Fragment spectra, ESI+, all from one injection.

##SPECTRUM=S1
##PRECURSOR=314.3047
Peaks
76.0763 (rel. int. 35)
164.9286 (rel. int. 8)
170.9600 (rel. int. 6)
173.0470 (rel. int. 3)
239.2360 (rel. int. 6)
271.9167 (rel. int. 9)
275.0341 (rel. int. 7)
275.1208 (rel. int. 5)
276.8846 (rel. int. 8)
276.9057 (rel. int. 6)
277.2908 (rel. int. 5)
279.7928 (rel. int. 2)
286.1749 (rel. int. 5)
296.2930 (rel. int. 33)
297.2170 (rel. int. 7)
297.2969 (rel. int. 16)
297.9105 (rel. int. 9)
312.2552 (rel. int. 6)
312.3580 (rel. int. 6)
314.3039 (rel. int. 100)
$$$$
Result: [M+H]+ of C19H39NO2; a weak lead is R-Palmitoyl-(2-methyl) Ethanolamide, CCCCCCCCCCCCCCCC(=O)NCC(C)O or something close to it. Eluted at 418 s.

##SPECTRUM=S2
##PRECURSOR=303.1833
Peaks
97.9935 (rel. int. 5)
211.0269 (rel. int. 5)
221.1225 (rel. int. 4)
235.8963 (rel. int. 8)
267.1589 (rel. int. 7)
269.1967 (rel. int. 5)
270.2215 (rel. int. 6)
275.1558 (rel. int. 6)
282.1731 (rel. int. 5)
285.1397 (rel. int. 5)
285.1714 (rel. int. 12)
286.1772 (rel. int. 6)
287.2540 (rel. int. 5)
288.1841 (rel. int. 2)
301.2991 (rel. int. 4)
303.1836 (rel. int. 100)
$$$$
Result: Precursor loses H2O to 285.1714, H2S to 269.1967. Eluted at 419 s.

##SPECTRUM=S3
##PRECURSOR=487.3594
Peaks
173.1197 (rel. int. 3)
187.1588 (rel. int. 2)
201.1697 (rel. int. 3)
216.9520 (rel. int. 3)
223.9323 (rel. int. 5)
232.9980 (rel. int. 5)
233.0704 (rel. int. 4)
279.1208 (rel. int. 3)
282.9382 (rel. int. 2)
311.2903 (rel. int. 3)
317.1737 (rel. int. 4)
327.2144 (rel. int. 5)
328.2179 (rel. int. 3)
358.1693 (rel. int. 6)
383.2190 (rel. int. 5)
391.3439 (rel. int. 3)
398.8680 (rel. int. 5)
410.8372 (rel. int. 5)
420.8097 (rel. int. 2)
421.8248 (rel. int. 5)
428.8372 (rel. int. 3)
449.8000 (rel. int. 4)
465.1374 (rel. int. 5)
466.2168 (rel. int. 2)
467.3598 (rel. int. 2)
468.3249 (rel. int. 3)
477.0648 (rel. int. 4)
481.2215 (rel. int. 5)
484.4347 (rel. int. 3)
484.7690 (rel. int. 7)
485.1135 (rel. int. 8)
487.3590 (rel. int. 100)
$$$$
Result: Tentative composition C25H52NaO7+. This ion alone may not settle the call. Eluted at 421 s.

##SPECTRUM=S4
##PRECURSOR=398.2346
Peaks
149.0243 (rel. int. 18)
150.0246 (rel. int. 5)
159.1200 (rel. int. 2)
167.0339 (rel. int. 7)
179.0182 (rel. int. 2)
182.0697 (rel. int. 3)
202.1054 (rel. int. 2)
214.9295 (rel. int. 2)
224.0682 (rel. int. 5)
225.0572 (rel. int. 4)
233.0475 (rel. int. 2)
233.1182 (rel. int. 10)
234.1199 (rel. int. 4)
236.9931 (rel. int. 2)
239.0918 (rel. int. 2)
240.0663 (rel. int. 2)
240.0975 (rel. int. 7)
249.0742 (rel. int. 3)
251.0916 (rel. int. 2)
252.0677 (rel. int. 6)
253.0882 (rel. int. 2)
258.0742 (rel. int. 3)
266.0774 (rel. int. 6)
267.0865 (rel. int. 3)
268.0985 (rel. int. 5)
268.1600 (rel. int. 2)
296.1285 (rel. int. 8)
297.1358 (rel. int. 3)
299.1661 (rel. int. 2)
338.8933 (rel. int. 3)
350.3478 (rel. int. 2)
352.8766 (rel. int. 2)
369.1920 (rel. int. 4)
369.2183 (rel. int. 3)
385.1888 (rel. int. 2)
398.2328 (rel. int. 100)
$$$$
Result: Tentatively Diethylamino hydroxybenzoyl hexyl benzoate, CCCCCCOC(=O)c1ccccc1C(=O)c1ccc(N(CC)CC)cc1O (C24H31NO4, [M+H]+). Class: Benzene and substituted derivatives. (p = 0.57). Eluted at 422 s.
Ranked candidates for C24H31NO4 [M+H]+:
Diethylamino hydroxybenzoyl hexyl benzoate, CCCCCCOC(=O)c1ccccc1C(=O)c1ccc(N(CC)CC)cc1O 57%
hexyl 2-[2-(diethylamino)-4-hydroxybenzoyl]benzoate, CCCCCCOC(=O)c1ccccc1C(=O)c1ccc(O)cc1N(CC)CC 5%
hexyl 2-[5-(diethylamino)-2-hydroxybenzoyl]benzoate, CCCCCCOC(=O)c1ccccc1C(=O)c1cc(N(CC)CC)ccc1O 5%
hexyl 2-[3-(diethylamino)-2-hydroxybenzoyl]benzoate, CCCCCCOC(=O)c1ccccc1C(=O)c1cccc(N(CC)CC)c1O 4%
something else 29%
Peak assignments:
149.0243 C8H5O3+
167.0339 C8H7O4+
202.1054 C9H16NO4+ (C15H16 lost)
224.0682 C14H10NO2+ (C10H22O2 lost)
225.0572 C14H9O3+ (C10H23NO lost)
233.1182 C14H17O3+ (C10H15NO lost)
240.0663 C14H10NO3+ (C10H22O lost)
253.0882 C16H13O3+ (C8H19NO lost)
258.0742 C14H12NO4+ (C10H20 lost)
268.0985 C16H14NO3+ (C8H18O lost)
296.1285 C18H18NO3+ (C6H14O lost)
299.1661 C19H23O3+ (C5H9NO lost)
398.2328 C24H32NO4+ precursor

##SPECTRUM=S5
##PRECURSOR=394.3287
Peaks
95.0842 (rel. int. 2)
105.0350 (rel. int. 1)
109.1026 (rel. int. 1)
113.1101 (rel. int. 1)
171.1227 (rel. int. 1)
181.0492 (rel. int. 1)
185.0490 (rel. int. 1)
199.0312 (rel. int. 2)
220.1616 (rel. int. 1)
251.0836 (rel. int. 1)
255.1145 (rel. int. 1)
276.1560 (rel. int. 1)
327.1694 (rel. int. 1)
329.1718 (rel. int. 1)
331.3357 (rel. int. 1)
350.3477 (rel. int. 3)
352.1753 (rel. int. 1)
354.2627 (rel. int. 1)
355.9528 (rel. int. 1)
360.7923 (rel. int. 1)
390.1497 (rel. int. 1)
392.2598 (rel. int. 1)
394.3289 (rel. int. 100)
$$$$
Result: Composition C22H45NNaO3+; not identified further. This ion alone may not settle the call. Eluted at 431 s.

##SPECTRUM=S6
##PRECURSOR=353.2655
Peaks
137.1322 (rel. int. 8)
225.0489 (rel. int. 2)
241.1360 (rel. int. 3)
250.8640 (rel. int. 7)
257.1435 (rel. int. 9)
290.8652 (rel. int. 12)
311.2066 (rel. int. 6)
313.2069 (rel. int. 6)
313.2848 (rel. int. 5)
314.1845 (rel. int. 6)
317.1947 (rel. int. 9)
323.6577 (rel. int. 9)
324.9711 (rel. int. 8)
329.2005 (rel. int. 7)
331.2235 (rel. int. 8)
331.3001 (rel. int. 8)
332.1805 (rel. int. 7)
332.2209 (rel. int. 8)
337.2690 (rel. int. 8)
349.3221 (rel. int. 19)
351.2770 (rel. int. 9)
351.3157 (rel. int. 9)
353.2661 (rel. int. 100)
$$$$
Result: Composition C19H38NaO4+; not identified further. This ion alone may not settle the call. Eluted at 434 s.

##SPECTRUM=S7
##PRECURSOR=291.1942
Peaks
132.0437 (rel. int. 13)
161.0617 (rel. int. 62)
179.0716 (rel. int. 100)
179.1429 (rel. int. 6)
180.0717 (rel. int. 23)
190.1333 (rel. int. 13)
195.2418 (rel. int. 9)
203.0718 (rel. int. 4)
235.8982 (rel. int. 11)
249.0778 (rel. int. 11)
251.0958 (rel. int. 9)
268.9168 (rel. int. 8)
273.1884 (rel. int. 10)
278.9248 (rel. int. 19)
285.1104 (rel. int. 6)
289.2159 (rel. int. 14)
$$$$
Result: Likely Octinoxate, CCCCC(CC)COC(=O)C=Cc1ccc(OC)cc1 (C18H26O3, [M+H]+). A better scan would help confirm this. (p = 0.72). Eluted at 434 s.
Ranked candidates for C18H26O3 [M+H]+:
Octinoxate, CCCCC(CC)COC(=O)C=Cc1ccc(OC)cc1 72%
octyl 3-(4-methoxyphenyl)prop-2-enoate, CCCCCCCCOC(=O)C=Cc1ccc(OC)cc1 6%
octan-2-yl (E)-3-(4-methoxyphenyl)prop-2-enoate, CCCCCCC(C)OC(=O)C=Cc1ccc(OC)cc1 3%
something else 19%
Peak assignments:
161.0617 C10H9O2+ (C8H18O lost)
179.0716 C10H11O3+ (C8H16 lost)
179.1429 C12H19O+ (C6H8O2 lost)
273.1884 C18H25O2+ (H2O lost)

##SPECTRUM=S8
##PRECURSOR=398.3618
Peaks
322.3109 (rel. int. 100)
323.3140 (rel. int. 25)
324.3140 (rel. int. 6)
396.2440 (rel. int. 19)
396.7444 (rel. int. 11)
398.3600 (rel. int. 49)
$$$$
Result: Composition C24H48NO3+; not identified further. A better scan would help confirm this. (p = 0.94). Eluted at 441 s.
Peak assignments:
322.3109 C21H40NO+ (C3H8O2 lost)
398.3600 C24H48NO3+ precursor

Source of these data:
Source: Homo sapiens
MS platform: maXis
Study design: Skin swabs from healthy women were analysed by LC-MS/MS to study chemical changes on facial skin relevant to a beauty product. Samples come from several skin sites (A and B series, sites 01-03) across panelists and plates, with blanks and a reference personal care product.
This injection: method: C18 reverse phase, ESI positive, maXis; extract: ethanol-water 1:1; clinical group: healthy; material: facial skin swab
Project: Shiseido skin samples
